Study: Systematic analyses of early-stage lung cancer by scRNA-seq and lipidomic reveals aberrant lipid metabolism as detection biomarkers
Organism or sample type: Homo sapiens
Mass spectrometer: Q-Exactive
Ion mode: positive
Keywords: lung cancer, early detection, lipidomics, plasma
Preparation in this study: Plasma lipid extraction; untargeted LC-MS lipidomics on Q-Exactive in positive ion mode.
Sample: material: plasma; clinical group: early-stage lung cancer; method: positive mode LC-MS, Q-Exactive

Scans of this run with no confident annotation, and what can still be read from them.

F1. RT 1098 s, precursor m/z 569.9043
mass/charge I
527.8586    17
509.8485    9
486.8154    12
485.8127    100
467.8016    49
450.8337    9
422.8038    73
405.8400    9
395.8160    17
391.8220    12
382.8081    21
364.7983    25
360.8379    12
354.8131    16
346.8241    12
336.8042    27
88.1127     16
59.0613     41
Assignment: Reads as inorganic or metal-containing ion.

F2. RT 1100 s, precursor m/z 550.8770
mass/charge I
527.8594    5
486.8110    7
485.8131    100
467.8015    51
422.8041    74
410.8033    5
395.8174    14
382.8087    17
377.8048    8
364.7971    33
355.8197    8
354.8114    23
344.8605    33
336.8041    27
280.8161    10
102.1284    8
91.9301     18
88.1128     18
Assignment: Reads as inorganic or metal-containing ion.

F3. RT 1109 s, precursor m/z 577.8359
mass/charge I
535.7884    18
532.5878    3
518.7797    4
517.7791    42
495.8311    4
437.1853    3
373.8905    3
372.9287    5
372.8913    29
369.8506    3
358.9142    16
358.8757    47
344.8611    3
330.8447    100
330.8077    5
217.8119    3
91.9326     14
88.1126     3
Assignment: Reads as inorganic or metal-containing ion.

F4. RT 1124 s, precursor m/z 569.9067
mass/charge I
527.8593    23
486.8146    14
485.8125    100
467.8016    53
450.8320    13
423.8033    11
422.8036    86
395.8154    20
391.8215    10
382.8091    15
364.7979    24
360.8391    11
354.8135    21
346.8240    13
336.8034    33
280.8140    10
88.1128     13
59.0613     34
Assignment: Reads as inorganic or metal-containing ion.

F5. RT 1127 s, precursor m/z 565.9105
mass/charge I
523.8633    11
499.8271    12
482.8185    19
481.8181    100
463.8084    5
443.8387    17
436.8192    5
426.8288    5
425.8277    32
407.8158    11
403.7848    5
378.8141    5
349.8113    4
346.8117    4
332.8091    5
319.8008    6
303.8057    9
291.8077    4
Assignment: Reads as inorganic or metal-containing ion.

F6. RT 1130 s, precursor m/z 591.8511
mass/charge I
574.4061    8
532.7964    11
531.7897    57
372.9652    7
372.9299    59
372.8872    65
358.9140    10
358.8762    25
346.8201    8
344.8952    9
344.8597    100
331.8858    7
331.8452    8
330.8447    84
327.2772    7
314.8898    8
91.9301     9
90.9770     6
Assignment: Reads as inorganic or metal-containing ion.

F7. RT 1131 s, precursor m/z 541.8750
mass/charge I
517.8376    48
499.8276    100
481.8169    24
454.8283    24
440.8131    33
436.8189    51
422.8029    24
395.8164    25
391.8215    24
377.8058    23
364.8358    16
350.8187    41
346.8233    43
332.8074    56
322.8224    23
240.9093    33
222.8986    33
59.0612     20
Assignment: Reads as inorganic or metal-containing ion.

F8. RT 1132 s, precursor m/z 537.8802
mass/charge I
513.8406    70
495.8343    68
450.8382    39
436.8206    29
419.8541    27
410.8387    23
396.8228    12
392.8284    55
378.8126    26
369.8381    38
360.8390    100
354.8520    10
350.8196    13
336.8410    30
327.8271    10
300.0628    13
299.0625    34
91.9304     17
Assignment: Neutral losses: C3H6 to 495.8343. No formula scored well. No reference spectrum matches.

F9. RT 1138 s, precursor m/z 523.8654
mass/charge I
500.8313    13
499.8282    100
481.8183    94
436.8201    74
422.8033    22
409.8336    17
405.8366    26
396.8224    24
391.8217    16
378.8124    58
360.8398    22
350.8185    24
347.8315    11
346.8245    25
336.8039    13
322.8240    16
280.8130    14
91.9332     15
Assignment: Reads as inorganic or metal-containing ion.

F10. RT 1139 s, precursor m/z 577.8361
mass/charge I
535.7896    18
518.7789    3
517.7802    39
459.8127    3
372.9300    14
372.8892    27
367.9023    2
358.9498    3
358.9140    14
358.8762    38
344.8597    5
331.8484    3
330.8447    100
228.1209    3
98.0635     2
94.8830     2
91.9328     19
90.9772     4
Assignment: Reads as inorganic or metal-containing ion.
